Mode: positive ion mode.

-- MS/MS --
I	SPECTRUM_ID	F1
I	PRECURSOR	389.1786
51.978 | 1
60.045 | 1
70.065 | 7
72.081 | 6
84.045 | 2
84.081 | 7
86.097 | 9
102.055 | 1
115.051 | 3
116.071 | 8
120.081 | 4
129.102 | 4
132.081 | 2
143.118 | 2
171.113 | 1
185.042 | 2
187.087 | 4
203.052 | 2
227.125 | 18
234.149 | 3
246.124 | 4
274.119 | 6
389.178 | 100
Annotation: Losses from the precursor: C6H10O5 to 227.125. Small ions: 143.118 C7H15N2O+, 129.102 C6H13N2O+, 120.081 C8H10N+, 116.071 C5H10NO2+, 115.051 C4H7N2O2+, 86.097 C5H12N+, 72.081 C4H10N+, 70.065 C4H8N+. It comes off at 7.6 min. CE 30.

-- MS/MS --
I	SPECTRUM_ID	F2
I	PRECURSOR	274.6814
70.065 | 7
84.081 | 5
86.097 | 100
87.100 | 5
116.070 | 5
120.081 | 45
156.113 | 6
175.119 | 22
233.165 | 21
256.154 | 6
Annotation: Small ions: 70.065 C4H8N+. It comes off at 7.7 min. CE 30.

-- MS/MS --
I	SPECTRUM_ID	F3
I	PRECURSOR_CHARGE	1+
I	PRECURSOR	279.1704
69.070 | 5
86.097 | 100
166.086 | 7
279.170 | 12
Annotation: Peaks explained: 166.086 C9H12NO2+, 86.097 C5H12N+, 69.070 C5H9+. [M+H]+ of C15H22N2O3; probably H-Ile-Phe, CCC(C)C(N)C(=O)NC(Cc1ccccc1)C(=O)O or a near isomer. It comes off at 7.7 min. CE 30.
Ranked candidates for C15H22N2O3 [M+H]+: H-Ile-Phe, CCC(C)C(N)C(=O)NC(Cc1ccccc1)C(=O)O, p=75%; none of these, p=25%

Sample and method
MS platform: Thermo Q Exactive Orbitrap
Study design: Mouse intestinal contents were profiled by untargeted metabolomics to see how enterotoxigenic Bacteroides fragilis and its toxin BFT change the gut metabolome.
Sample: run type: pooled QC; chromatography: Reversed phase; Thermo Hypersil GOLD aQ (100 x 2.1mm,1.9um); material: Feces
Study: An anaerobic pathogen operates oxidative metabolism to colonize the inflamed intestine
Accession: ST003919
